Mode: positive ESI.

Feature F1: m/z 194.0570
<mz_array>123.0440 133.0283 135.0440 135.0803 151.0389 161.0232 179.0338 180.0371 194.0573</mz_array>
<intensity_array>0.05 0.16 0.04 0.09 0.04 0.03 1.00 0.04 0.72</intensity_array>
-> Reads as calcium adduct ion (CaC4H14N2O4+). (p = 0.63). tR 2.2 min.

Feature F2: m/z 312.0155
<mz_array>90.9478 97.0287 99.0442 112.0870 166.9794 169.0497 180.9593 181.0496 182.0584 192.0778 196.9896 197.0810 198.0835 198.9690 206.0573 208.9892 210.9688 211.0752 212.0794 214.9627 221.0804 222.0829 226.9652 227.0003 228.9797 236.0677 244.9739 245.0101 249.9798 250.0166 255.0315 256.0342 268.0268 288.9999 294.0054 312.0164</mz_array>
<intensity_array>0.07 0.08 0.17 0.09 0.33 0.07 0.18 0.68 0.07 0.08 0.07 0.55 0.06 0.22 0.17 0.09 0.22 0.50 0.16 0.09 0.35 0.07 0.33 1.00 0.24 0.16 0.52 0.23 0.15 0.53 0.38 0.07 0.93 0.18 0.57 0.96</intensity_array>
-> Losses from the precursor: H2O to 294.0054, CO2 to 268.0268. By mass alone: 99.0442 C5H7O2+, 97.0287 C5H5O2+. Ranked ion formulas (unconfirmed): C12H10NO7S+ (score 0.14, explains 68%). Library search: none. tR 2.2 min.

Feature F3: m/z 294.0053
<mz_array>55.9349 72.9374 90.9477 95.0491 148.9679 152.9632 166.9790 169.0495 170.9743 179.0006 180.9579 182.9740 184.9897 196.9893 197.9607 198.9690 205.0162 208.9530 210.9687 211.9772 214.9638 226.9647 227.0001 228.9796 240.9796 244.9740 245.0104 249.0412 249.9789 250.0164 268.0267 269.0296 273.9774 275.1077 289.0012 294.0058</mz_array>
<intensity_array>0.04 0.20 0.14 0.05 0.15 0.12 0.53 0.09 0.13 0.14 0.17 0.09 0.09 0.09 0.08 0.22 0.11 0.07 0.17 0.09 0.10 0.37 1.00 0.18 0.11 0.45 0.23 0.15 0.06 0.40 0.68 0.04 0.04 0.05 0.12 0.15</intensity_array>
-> Reads as iron adduct ion (FeC12H11N2O2Na+). (p = 0.81). tR 2.2 min.

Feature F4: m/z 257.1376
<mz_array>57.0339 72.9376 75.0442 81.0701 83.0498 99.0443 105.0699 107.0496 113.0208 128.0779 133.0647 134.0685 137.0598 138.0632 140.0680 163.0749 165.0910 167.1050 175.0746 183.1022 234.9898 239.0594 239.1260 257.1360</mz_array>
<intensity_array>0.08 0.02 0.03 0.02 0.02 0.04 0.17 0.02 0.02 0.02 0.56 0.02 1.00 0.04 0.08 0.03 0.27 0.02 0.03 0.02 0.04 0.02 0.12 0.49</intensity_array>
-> [M+H]+ of C13H20O5; best candidate, uncertain: 2-[4-(3-Hydroxypropyl)-2-methoxyphenoxy]-1,3-propanediol, COc1cc(CCCO)ccc1OC(CO)CO. Class: Phenol ethers. (p = 0.64). tR 2.2 min.
Peaks:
  257.1360 = C13H21O5+ (precursor)
  165.0910 = C10H13O2+ (loss of C3H8O3)
  137.0598 = C8H9O2+ (loss of C5H12O3)
  133.0647 = C9H9O+ (loss of C4H12O4)
  105.0699 = C8H9+ (loss of C5H12O5)
  57.0339 = C3H5O+
Possible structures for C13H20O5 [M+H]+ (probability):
  2-[4-(3-Hydroxypropyl)-2-methoxyphenoxy]-1,3-propanediol, COc1cc(CCCO)ccc1OC(CO)CO 0.64
  none of these 0.36

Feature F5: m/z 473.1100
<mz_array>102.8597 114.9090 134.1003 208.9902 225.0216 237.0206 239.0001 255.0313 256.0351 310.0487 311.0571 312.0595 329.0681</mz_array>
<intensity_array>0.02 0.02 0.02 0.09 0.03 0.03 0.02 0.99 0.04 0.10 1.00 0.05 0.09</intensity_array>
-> Losses from the precursor: C6H10O5 to 311.0571. Ranked ion formulas (unconfirmed): C20H25O11S+ (score 0.63, explains 82%). The first would be C20H24O11S as [M+H]+. Under C20H25O11S+: main product ions: 329.0681 C14H17O7S+, 311.0571 C14H15O6S+, 255.0313 C11H11O5S+, 208.9902 C9H5O4S+. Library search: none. tR 2.3 min.

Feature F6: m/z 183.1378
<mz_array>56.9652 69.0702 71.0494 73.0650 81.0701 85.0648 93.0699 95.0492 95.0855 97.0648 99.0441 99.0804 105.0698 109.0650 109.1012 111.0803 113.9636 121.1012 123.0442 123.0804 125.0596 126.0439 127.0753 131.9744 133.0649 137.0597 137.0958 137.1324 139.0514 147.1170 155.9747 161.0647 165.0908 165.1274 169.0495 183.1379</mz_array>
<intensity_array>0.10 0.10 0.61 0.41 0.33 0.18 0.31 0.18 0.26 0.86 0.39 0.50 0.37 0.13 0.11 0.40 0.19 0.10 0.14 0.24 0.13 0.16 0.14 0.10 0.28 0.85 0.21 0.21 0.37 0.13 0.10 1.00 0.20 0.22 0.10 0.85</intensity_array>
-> Ion C11H19O2+, likely [M+H]+ of C11H18O2; structure open. (p = 0.81). tR 2.3 min.
Peaks:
  183.1379 = C11H19O2+ (precursor)
  165.1274 = C11H17O+ (loss of H2O)
  147.1170 = C11H15+ (loss of 2 H2O)
  137.1324 = C10H17+ (loss of CH2O2)
  137.0958 = C9H13O+ (loss of C2H6O)
  127.0753 = C7H11O2+ (loss of C4H8)
  125.0596 = C7H9O2+ (loss of C4H10)
  123.0804 = C8H11O+ (loss of C3H8O)
  121.1012 = C9H13+ (loss of C2H6O2)
  111.0803 = C7H11O+ (loss of C4H8O)
  109.1012 = C8H13+ (loss of C3H6O2)
  109.0650 = C7H9O+ (loss of C4H10O)
  105.0698 = C8H9+ (loss of C3H10O2)
  99.0804 = C6H11O+ (loss of C5H8O)
  99.0441 = C5H7O2+ (loss of C6H12)
  97.0648 = C6H9O+ (loss of C5H10O)
  95.0855 = C7H11+ (loss of C4H8O2)
  95.0492 = C6H7O+ (loss of C5H12O)
  93.0699 = C7H9+ (loss of C4H10O2)
  85.0648 = C5H9O+ (loss of C6H10O)
  81.0701 = C6H9+ (loss of C5H10O2)
  73.0650 = C4H9O+ (loss of C7H10O)
  71.0494 = C4H7O+ (loss of C7H12O)
  69.0702 = C5H9+ (loss of C6H10O2)

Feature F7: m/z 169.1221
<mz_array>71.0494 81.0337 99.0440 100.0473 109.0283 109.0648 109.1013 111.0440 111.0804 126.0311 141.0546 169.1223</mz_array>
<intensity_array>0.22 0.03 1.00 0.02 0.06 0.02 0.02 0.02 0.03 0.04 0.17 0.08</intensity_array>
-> Ion C10H17O2+, likely [M+H]+ of C10H16O2; structure open. (p = 0.86). tR 2.3 min.
Peaks:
  169.1223 = C10H17O2+ (precursor)
  99.0440 = C5H7O2+ (loss of C5H10)
  71.0494 = C4H7O+ (loss of C6H10O)

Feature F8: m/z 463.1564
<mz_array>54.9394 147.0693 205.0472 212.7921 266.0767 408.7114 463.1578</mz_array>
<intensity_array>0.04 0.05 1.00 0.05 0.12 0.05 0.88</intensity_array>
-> Ion formula probably C21H28NaO10+. (p = 0.72). tR 2.3 min.
Peaks:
  463.1578 = C21H28NaO10+ (precursor)
  266.0767 = C11H15NaO6+•
  205.0472 = C9H10NaO4+

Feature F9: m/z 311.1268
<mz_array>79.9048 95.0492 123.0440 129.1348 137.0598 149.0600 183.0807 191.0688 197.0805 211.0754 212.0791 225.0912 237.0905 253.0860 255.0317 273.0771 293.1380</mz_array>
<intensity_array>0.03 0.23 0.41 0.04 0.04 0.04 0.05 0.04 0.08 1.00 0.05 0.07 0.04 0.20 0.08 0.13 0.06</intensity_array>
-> Ion C19H19O4+, likely [M+H]+ of C19H18O4; structure open. A better scan would help confirm this. (p = 0.72). tR 2.3 min.
Peaks:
  253.0860 = C16H13O3+ (loss of C3H6O)
  225.0912 = C15H13O2+ (loss of C4H6O2)
  211.0754 = C14H11O2+ (loss of C5H8O2)
  197.0805 = C10H13O4+ (loss of C9H6)
  183.0807 = C13H11O+ (loss of C6H8O3)
  149.0600 = C9H9O2+ (loss of C10H10O2)
  137.0598 = C8H9O2+ (loss of C11H10O2)
  123.0440 = C7H7O2+ (loss of C12H12O2)
  95.0492 = C6H7O+
Possible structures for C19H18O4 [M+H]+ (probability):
  O=C1CCc2ccc(O)c(c2)-c2cc(ccc2O)CCC(=O)C1 (in silico) 0.09
  O=C1C=CC(O)Cc2ccc(O)c(c2)-c2cc(ccc2O)CC1 0.05
  none of these 0.86

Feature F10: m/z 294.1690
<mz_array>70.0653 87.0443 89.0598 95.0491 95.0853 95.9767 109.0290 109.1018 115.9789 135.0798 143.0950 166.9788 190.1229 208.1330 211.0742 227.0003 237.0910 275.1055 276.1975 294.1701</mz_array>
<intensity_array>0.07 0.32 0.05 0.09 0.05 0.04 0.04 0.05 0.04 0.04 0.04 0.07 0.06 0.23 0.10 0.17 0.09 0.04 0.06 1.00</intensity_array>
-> Ion formula probably C16H24NO4+. (p = 0.73). tR 2.3 min.
Peaks:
  294.1701 = C16H24NO4+ (precursor)
  208.1330 = C12H18NO2+ (loss of C4H6O2)
  190.1229 = C12H16NO+ (loss of C4H8O3)
  135.0798 = C9H11O+ (loss of C7H13NO3)
  109.1018 = C8H13+ (loss of C8H11NO4)
  109.0290 = C6H5O2+ (loss of C10H19NO2)
  95.0853 = C7H11+ (loss of C9H13NO4)
  95.0491 = C6H7O+ (loss of C10H17NO3)
  87.0443 = C4H7O2+
  70.0653 = C4H8N+

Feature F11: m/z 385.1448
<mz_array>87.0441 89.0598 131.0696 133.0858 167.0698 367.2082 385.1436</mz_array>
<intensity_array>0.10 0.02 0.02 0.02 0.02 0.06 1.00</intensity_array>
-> By mass alone: 89.0598 C4H9O2+, 87.0441 C4H7O2+. Possible markers: 89.0598 (polyethylene glycol unit). No formula scored well. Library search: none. tR 2.3 min.

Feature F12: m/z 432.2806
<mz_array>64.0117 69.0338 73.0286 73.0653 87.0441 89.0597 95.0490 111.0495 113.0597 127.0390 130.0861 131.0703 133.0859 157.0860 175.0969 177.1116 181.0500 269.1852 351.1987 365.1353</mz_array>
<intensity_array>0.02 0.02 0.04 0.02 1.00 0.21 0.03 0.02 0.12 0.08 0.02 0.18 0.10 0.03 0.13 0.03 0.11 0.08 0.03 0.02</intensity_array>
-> [M+NH4]+ of C18H38O10, probably Nonaethylene glycol, OCCOCCOCCOCCOCCOCCOCCOCCOCCO. (p = 0.77). tR 2.3 min.
Peaks:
  181.0500 = C9H9O4+
  175.0969 = C8H15O4+
  133.0859 = C6H13O3+ (*CCOCCOCCO)
  131.0703 = C6H11O3+
  127.0390 = C6H7O3+
  113.0597 = C6H9O2+
  89.0597 = C4H9O2+ (*CCOCCO)
  87.0441 = C4H7O2+
  73.0286 = C3H5O2+
Possible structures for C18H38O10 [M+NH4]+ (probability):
  Nonaethylene glycol, OCCOCCOCCOCCOCCOCCOCCOCCOCCO 0.77
  none of these 0.23

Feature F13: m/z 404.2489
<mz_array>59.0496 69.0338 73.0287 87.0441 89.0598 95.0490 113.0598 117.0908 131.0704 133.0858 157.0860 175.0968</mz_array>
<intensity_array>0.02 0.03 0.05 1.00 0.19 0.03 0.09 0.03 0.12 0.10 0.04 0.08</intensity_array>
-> Ion formula probably C16H38NO10+. Another ion of the same compound would help confirm this. (p = 0.68). tR 2.3 min.
Peaks:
  175.0968 = C8H15O4+
  133.0858 = C6H13O3+
  131.0704 = C6H11O3+
  113.0598 = C6H9O2+
  89.0598 = C4H9O2+
  87.0441 = C4H7O2+
  73.0287 = C3H5O2+

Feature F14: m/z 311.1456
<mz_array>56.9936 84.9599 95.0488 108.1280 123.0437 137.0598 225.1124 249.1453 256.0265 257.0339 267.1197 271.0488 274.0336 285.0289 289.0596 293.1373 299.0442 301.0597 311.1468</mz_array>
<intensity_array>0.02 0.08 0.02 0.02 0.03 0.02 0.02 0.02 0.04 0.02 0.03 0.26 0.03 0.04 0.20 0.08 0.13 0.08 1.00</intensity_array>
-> Ion formula probably C14H24NaO6+. Another ion of the same compound would help confirm this. tR 2.3 min.

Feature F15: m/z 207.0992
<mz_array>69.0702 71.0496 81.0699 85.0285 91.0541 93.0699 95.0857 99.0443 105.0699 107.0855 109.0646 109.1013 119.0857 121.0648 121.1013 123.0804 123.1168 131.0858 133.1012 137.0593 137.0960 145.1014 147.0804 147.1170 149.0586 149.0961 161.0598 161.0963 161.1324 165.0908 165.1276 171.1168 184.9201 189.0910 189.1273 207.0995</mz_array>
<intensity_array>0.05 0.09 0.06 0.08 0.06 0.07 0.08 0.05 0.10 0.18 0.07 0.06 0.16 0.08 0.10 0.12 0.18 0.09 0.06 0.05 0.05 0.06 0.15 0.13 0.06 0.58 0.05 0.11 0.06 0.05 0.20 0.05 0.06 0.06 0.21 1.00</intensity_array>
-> Ion formula probably C10H16NaO3+. (p = 0.77). tR 2.3 min.
Peaks:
  207.0995 = C10H16NaO3+ (precursor)
  165.0908 = C10H13O2+ (loss of H3NaO)
  149.0961 = C10H13O+ (loss of H3NaO2)
  147.0804 = C10H11O+ (loss of H5NaO2)
  137.0960 = C9H13O+ (loss of CH3NaO2)
  137.0593 = C8H9O2+ (loss of C2H7NaO)
  133.1012 = C10H13+ (loss of H3NaO3)
  131.0858 = C10H11+ (loss of H5NaO3)
  123.1168 = C9H15+ (loss of CHNaO3)
  123.0804 = C8H11O+ (loss of C2H5NaO2)
  121.1013 = C9H13+ (loss of CH3NaO3)
  121.0648 = C8H9O+ (loss of C2H7NaO2)
  119.0857 = C9H11+ (loss of CH5NaO3)
  109.1013 = C8H13+ (loss of C2H3NaO3)
  109.0646 = C7H9O+ (loss of C3H7NaO2)
  107.0855 = C8H11+ (loss of C2H5NaO3)
  105.0699 = C8H9+ (loss of C2H7NaO3)
  99.0443 = C5H7O2+ (loss of C5H9NaO)
  95.0857 = C7H11+ (loss of C3H5NaO3)
  93.0699 = C7H9+ (loss of C3H7NaO3)
  91.0541 = C7H7+ (loss of C3H9NaO3)
  85.0285 = C4H5O2+ (loss of C6H11NaO)
  81.0699 = C6H9+ (loss of C4H7NaO3)
  71.0496 = C4H7O+ (loss of C6H9NaO2)
  69.0702 = C5H9+ (loss of C5H7NaO3)

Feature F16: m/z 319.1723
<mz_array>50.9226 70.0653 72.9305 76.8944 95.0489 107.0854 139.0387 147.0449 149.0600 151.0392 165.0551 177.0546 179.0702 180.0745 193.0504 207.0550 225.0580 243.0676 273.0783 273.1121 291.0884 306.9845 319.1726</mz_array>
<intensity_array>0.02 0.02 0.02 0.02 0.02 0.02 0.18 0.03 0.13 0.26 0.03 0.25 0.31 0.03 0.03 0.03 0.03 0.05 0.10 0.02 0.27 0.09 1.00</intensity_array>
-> By mass alone: 107.0854 C8H11+, 70.0653 C4H8N+. No formula scored well. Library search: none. tR 2.3 min.

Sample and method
MS platform: Q Exactive
Study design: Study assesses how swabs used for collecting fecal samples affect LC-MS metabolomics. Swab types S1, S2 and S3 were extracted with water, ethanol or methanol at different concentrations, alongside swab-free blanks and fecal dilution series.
Run type: blank
Method: C18 RP-UHPLC Q Exactive positive
Project: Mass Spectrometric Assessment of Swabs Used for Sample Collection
Tags: Swab, metabolomics, GNPS, feces
